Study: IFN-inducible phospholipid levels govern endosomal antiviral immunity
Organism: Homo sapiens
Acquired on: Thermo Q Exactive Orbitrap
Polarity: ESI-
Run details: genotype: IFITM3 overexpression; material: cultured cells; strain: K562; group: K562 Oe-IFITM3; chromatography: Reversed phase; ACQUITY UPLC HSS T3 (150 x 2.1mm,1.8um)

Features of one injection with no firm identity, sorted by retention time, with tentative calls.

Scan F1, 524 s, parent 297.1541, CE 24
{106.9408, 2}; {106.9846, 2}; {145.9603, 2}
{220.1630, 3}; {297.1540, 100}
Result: Ion formula C16H25O3S-; adduct and structure open. This scan alone may not settle the call.

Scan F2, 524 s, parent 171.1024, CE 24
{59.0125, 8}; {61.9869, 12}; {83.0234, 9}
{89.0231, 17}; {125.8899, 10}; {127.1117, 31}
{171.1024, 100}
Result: Best ion formula, uncertain: C9H15O3-. This scan alone may not settle the call. The spectrum may be mixed.

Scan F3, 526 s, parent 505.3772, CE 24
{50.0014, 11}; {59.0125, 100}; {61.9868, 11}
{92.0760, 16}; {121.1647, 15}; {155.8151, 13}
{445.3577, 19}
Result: Losses from the precursor: C2H4O2 to 445.3577.

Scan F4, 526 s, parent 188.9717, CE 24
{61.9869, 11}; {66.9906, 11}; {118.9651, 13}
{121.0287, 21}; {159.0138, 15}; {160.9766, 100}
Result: Reads as inorganic or metal-containing ion. This scan alone may not settle the call. Estimated probability 0.78.

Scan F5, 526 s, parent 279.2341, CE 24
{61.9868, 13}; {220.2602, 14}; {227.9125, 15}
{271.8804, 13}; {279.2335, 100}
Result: Ion formula C18H31O2-; adduct and structure open. This scan alone may not settle the call.

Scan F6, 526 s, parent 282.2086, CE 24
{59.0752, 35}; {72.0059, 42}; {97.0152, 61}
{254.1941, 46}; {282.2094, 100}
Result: Best ion formula, uncertain: C16H28NO3-. This scan alone may not settle the call.

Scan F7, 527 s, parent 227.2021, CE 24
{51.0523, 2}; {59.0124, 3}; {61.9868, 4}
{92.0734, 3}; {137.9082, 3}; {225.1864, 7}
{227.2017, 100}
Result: Best ion formula, uncertain: C14H27O2-. This scan alone may not settle the call.

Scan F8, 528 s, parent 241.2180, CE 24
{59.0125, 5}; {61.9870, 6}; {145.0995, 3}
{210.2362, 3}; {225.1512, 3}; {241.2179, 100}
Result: Best ion formula, uncertain: C15H29O2-. This scan alone may not settle the call.

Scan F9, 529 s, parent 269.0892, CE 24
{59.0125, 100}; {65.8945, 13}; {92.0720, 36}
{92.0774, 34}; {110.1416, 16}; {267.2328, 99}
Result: No confident match or formula. The spectrum may be mixed.

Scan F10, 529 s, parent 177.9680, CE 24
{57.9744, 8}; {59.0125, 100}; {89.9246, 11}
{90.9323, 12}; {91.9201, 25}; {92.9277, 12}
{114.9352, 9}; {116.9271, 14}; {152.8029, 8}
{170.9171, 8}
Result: Reads as inorganic or metal-containing ion. Estimated probability 0.80.

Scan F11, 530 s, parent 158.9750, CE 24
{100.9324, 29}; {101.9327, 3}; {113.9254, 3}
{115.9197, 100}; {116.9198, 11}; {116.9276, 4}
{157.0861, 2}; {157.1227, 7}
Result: Reads as inorganic or metal-containing ion. Estimated probability 0.80.

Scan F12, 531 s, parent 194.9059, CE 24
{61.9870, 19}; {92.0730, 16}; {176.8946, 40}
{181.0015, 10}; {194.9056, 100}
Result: Reads as inorganic or metal-containing ion. This scan alone may not settle the call. Estimated probability 0.78.

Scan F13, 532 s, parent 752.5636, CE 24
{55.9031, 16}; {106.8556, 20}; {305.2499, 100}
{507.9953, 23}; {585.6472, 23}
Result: Likely formula C43H80NO7P ([M-H]-, ion C43H79NO7P-). This scan alone may not settle the call. Estimated probability 0.73.
Annotated peaks: 305.2499 = C20H33O2-

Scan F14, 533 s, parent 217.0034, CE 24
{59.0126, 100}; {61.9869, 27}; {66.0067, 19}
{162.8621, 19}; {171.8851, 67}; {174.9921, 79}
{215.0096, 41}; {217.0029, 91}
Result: Losses from the precursor: C2H2O to 174.9921.

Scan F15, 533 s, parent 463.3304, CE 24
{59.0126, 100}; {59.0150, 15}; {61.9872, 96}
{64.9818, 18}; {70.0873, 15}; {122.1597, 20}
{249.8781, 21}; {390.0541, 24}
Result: Unassigned.

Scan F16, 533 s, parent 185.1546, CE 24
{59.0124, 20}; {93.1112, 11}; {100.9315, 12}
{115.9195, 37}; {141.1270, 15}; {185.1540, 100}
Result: Best ion formula, uncertain: C11H21O2-. The spectrum may be mixed.

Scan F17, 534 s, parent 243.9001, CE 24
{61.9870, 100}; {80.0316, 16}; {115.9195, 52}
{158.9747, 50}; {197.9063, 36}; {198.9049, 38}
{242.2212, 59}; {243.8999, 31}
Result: Reads as inorganic or metal-containing ion. Estimated probability 0.65.

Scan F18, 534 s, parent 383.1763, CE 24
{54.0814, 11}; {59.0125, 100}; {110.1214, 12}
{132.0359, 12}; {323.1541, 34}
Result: Losses from the precursor: C2H4O2 to 323.1541.

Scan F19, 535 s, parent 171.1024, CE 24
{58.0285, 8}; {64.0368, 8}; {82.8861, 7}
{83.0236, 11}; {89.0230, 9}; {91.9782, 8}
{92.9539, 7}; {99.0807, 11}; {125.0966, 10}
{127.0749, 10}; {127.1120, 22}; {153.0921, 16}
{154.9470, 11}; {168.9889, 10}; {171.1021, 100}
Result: Best ion formula, uncertain: C9H15O3-. The spectrum may be mixed.

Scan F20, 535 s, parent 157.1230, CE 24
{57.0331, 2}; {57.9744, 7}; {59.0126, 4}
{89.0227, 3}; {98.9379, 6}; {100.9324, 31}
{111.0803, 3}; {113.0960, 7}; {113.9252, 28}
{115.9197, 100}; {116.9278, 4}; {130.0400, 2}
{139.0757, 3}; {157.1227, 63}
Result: Best ion formula, uncertain: C9H17O2-. Much of the strong signal is not assigned to this ion. The spectrum may be mixed.

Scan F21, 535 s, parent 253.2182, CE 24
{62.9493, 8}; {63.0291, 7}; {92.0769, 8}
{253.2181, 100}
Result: Best ion formula, uncertain: C16H29O2-. This scan alone may not settle the call.

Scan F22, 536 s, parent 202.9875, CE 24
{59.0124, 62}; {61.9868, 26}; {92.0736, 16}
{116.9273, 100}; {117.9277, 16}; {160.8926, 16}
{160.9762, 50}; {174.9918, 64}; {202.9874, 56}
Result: Losses from the precursor: CO to 174.9918, C2H2O to 160.9762.

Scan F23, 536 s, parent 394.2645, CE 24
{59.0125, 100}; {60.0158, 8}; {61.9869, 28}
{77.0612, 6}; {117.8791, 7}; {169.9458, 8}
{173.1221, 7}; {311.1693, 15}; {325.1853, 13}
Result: Tentative formulas, best first: C19H40NO5S-, score 0.15.

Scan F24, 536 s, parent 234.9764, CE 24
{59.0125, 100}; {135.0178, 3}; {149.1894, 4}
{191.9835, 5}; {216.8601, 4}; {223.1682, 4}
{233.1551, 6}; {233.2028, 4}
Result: Tentative formulas, best first: C6H4ClN2O6-, score 0.45; C4H9ClO7P-, score 0.15; C3H9O8P2-, score 0.08.

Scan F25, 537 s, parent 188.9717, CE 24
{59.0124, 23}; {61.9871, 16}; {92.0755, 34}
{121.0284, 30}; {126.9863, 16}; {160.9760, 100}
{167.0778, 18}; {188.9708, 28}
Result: Reads as inorganic or metal-containing ion. This scan alone may not settle the call. Estimated probability 0.78.
